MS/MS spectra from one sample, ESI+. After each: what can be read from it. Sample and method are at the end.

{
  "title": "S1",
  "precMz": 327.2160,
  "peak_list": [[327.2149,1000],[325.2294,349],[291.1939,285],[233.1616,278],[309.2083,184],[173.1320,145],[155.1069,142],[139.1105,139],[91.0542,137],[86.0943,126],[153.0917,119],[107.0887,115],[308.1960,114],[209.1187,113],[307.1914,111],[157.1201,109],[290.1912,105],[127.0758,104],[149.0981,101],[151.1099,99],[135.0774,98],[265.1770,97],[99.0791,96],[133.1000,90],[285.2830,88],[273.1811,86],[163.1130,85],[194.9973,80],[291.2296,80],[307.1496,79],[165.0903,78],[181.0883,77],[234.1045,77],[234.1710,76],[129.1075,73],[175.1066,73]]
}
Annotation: Best ion formula, uncertain: C18H31O5+. This scan alone may not settle the call. RT 268 s.

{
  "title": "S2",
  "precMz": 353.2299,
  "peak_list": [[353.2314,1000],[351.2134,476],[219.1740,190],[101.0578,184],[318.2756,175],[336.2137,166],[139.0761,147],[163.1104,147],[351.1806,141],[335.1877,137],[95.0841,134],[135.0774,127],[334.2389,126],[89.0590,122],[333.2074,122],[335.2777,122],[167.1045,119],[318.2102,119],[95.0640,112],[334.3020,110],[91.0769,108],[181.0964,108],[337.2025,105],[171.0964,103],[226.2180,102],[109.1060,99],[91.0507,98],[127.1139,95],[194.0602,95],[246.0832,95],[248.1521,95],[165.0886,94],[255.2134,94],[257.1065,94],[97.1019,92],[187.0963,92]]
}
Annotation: Best ion formula, uncertain: C18H34NaO5+. This ion alone may not settle the call. RT 269 s.

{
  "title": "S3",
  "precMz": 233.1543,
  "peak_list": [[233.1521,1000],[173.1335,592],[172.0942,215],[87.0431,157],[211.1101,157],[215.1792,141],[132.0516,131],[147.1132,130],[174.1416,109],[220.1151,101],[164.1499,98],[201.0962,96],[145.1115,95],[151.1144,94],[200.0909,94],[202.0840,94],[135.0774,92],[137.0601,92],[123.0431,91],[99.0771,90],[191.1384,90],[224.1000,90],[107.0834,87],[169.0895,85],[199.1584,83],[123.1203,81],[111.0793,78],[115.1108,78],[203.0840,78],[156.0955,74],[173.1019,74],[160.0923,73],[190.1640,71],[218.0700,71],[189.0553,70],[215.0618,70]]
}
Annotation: Composition C15H21O2+; not identified further. RT 270 s.

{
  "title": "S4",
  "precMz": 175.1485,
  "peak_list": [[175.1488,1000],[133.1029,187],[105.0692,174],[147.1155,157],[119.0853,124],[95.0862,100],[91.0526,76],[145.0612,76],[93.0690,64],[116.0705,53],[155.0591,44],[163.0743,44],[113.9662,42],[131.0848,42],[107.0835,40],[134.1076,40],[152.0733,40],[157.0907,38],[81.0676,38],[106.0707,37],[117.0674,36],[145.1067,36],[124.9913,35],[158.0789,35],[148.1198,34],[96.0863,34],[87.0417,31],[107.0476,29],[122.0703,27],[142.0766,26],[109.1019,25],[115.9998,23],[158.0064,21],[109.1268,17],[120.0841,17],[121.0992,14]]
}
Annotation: Composition C13H19+; not identified further. This scan alone may not settle the call. RT 271 s.

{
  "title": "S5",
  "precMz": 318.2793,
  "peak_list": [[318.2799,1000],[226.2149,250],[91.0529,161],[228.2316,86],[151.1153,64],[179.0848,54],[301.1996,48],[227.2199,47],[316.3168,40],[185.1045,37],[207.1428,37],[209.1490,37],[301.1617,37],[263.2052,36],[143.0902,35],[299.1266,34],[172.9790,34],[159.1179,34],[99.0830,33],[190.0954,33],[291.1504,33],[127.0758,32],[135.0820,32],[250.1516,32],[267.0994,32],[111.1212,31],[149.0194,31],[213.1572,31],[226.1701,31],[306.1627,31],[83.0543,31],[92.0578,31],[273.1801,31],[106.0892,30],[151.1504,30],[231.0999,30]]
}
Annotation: Composition C21H36NO+; not identified further. RT 271 s.

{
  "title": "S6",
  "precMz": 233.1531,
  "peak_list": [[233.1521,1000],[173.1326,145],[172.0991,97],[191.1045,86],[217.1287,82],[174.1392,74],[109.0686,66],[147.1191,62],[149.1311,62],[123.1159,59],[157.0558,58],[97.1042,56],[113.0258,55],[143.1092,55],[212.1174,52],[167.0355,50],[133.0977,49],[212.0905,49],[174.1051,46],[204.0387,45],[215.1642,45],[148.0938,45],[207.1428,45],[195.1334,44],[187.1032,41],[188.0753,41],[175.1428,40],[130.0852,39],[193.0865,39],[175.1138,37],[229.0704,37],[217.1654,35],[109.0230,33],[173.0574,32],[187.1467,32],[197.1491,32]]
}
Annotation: Best ion formula, uncertain: C15H21O2+. RT 271 s.

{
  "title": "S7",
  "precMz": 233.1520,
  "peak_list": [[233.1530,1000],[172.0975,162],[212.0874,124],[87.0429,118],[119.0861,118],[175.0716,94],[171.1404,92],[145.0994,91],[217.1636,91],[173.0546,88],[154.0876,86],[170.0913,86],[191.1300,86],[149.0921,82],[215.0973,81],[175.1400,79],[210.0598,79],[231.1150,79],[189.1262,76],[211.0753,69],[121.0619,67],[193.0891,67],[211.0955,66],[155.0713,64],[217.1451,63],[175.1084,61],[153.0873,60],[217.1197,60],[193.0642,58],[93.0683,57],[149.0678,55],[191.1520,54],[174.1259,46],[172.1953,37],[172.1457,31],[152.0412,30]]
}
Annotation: Best ion formula, uncertain: C13H22NaO2+. This ion alone may not settle the call. RT 274 s.

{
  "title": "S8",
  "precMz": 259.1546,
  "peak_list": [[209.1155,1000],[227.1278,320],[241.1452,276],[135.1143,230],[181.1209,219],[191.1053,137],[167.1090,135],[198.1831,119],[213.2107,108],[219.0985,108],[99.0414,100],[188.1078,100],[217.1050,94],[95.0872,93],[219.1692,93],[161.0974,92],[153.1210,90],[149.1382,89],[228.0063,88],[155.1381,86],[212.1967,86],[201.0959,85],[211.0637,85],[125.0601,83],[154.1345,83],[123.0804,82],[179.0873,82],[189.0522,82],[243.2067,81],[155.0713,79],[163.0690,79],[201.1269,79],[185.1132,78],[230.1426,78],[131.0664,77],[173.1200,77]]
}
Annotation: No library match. Formula: undetermined. Neutral losses: CH4O to 227.1278. Fragments with one fitting formula: 155.0713 C8H11O3+, 125.0601 C7H9O2+. RT 274 s.

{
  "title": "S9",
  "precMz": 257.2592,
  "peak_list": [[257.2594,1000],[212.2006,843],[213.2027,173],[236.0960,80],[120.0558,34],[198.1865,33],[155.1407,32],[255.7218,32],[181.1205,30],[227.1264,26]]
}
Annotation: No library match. Candidate ion formulas, none certain: C15H33N2O+ (29% of fragment height). Neutral losses: C2H7N to 212.2006. RT 277 s.

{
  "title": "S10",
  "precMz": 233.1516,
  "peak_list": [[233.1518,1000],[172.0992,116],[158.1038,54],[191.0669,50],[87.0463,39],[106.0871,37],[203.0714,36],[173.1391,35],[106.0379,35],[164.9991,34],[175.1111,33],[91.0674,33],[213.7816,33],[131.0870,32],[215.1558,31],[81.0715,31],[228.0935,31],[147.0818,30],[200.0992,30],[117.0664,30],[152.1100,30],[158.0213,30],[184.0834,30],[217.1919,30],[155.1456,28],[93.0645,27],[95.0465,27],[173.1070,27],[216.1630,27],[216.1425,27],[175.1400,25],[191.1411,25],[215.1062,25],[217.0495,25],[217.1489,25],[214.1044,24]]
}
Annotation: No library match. Formula: undetermined. Neutral losses: C2H2O to 191.1411. Fragments with one fitting formula: 173.1070 C11H13N2+, 106.0871 C4H12NO2+. RT 278 s.

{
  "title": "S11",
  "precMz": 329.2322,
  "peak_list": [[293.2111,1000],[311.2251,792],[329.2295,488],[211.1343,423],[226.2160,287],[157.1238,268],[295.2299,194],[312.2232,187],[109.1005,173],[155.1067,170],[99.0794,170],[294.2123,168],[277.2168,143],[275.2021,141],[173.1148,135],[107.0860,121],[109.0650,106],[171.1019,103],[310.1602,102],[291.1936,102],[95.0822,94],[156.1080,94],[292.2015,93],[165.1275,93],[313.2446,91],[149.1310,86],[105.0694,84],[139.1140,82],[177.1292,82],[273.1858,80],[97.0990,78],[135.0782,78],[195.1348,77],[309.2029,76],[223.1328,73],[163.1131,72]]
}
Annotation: Ion C18H33O5+, likely [M+H]+ of C18H32O5; structure open. RT 281 s.
Fragment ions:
99.0794 C6H11O+
105.0694 C8H9+
107.0860 C8H11+
109.0650 C7H9O+
109.1005 C8H13+
155.1067 C9H15O2+
165.1275 C11H17O+
171.1019 C9H15O3+
211.1343 C12H19O3+
275.2021 C18H27O2+
293.2111 C18H29O3+
329.2295 precursor

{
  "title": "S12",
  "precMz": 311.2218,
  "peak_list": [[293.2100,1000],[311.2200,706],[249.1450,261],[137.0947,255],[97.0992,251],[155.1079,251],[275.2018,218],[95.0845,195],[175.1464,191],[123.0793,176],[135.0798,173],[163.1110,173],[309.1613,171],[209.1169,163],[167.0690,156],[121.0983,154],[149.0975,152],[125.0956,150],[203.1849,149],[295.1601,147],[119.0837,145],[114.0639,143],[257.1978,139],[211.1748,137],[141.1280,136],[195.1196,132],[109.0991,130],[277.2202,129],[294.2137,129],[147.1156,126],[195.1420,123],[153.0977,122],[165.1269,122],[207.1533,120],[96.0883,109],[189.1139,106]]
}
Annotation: Best ion formula, uncertain: C18H31O4+. This scan alone may not settle the call. RT 281 s.

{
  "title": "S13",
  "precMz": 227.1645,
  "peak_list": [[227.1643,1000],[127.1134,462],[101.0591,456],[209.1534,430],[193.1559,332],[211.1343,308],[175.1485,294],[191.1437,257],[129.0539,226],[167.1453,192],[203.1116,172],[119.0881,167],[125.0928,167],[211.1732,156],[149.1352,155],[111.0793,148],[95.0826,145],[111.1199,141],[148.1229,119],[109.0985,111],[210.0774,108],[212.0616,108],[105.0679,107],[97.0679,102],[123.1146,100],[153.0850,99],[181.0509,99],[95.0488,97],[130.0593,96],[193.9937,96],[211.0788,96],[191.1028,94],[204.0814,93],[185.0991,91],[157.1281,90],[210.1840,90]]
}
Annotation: Composition C13H23O3+; not identified further. RT 281 s.

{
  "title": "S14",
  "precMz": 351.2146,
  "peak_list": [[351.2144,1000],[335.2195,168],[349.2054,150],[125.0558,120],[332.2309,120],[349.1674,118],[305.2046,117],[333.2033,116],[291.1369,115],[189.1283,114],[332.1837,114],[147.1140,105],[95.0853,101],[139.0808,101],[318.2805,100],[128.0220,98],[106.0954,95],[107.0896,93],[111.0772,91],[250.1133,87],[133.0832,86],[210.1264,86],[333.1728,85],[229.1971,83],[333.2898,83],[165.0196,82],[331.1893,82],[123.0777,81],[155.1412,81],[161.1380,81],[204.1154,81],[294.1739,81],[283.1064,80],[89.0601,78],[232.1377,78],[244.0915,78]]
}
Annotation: Best ion formula, uncertain: C20H31O5+. This scan alone may not settle the call. RT 281 s.

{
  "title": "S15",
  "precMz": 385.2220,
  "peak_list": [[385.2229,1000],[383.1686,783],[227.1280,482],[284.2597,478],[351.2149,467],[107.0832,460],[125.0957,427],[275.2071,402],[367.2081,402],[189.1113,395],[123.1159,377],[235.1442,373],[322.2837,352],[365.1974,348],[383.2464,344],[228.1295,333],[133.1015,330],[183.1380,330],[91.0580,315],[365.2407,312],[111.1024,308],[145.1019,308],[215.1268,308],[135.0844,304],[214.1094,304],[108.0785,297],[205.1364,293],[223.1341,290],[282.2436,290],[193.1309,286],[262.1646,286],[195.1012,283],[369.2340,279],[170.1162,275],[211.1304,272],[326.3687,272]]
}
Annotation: Best ion formula, uncertain: C20H33O7+. This scan alone may not settle the call. Some main peaks are unassigned, so the spectrum may be mixed. RT 281 s.

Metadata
Listed for the study as a whole: Homo sapiens, environmental samples
Instrument: maXis
Preparation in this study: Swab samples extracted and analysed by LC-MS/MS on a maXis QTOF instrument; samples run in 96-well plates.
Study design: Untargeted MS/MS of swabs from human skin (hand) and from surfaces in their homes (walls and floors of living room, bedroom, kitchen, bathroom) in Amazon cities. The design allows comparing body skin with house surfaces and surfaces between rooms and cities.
Sample: material: house floor surface
Study: Amazon skin and environmental samples
